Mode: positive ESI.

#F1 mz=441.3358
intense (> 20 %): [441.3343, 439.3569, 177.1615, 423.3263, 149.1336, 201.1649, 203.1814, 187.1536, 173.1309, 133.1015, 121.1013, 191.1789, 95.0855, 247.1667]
The ion is C29H45O3+. Retention time: 7.9 min.

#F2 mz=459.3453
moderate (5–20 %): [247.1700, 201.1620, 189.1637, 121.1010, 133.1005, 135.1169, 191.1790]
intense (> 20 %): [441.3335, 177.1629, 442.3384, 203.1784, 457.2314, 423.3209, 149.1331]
Ion C29H47O4+, likely [M+H]+ of C29H46O4; structure open. Retention time: 7.9 min.

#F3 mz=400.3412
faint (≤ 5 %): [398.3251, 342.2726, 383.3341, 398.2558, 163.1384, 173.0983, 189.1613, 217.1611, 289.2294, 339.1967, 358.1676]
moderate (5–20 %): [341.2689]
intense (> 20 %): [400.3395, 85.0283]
The ion is C23H46NO4+. Retention time: 8.0 min.

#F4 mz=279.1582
faint (≤ 5 %): [228.1252, 153.0952, 277.2131, 167.0282, 208.2006, 161.1327, 241.0679, 275.1606]
moderate (5–20 %): [150.0254, 255.1679, 192.1028, 206.0871, 205.0806]
intense (> 20 %): [149.0225 [C8H5O3+]]
Ion C16H23O4+, likely [M+H]+ of C16H22O4; structure open. Class: Benzene and substituted derivatives. (p = 0.88). Retention time: 8.1 min.
Candidates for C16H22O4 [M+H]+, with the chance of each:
- 0.27 Dibutyl phthalate, CCCCOC(=O)c1ccccc1C(=O)OCCCC
- 0.08 Diisobutyl phthalate, CC(C)COC(=O)c1ccccc1C(=O)OCC(C)C
- 0.65 none of these

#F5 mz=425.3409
moderate (5–20 %): [161.1316 [C12H17+], 187.1470 [C14H19+], 203.1756, 125.0973, 299.2364 [C21H31O+], 149.1313 [C11H17+]]
intense (> 20 %): [205.1588 [C14H21O+], 425.3430 [precursor], 407.3306 [C29H43O+ (loss of H2O)], 201.1636 [C15H21+], 121.1009 [C9H13+], 159.1166 [C12H15+], 133.1029, 191.1423 [C13H19O+]]
Ion C29H45O2+, likely [M+H]+ of C29H44O2; structure open. Class: Prenol lipids. (p = 0.74). Retention time: 8.1 min.

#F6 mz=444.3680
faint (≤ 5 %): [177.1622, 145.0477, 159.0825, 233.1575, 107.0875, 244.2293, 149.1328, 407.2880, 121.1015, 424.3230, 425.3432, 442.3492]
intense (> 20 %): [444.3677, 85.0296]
Tentative composition C25H50NO5+. Retention time: 7.9 min.

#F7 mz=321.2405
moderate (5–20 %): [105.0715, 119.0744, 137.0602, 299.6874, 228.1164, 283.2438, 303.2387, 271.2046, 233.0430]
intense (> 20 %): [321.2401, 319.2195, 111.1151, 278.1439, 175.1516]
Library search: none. Formula: undetermined. Retention time: 7.9 min.

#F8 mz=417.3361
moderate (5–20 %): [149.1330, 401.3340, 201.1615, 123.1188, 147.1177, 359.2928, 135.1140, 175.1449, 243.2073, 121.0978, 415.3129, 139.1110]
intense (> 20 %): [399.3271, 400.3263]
The ion is C27H45O3+. Retention time: 8.1 min.

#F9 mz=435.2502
moderate (5–20 %): [161.1329 [C12H17+], 98.9864, 338.2722, 81.0689 [C6H9+], 273.2204 [C19H29O+], 418.2408, 163.1450]
intense (> 20 %): [337.2732 [C21H37O3+ (loss of H3PO4)], 417.2406 [C21H38O6P+ (loss of H2O)], 155.0085, 263.2366 [C18H31O+], 433.3323, 245.2230, 173.0222]
Tentatively the lipid LPA 18:2 (C21H39O7P, [M+H]+). A better scan would help confirm this. (p = 0.70). Retention time: 7.9 min.

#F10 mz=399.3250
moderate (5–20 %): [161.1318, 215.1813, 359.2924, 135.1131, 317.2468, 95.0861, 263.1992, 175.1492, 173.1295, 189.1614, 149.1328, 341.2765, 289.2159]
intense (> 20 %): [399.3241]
The ion is C27H43O2+. Retention time: 8.0 min.

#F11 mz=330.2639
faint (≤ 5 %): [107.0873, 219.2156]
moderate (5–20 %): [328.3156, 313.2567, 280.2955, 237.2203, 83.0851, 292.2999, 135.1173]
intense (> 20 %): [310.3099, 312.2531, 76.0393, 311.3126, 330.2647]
The ion is C18H36NO4+. Much of the strong signal is not assigned to this ion. Retention time: 7.8 min.

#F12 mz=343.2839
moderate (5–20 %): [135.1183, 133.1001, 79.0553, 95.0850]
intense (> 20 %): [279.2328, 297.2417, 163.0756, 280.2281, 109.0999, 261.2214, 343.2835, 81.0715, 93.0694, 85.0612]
The ion is C20H39O4+. Retention time: 7.9 min.

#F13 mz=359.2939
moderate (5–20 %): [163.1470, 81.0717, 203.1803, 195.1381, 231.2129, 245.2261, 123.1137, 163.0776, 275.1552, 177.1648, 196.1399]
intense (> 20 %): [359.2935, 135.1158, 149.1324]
The ion is C24H39O2+. Retention time: 8.1 min.

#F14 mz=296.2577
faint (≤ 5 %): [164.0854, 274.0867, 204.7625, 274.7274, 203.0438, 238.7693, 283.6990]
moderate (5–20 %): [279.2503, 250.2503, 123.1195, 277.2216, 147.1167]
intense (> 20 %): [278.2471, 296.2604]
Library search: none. Formula candidates: C18H34NO2+ (27% of fragment height). The first would be C18H33NO2 as [M+H]+. Assuming C18H34NO2+: main product ions: 278.2471 C18H32NO+, 147.1167 C11H15+. Precursor loses H2O to 278.2471. Retention time: 8.1 min.

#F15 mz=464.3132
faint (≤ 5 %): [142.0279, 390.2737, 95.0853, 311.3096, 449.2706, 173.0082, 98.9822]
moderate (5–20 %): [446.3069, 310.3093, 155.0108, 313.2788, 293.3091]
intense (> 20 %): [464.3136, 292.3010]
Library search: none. Formula: undetermined. Small ions: 173.0082 C6H5O6+, 95.0853 C7H11+. Retention time: 8.0 min.

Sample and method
Source: Mus musculus
Acquired on: Bruker impact HD (Q-TOF)
Time: embryonic day 15.5
Title: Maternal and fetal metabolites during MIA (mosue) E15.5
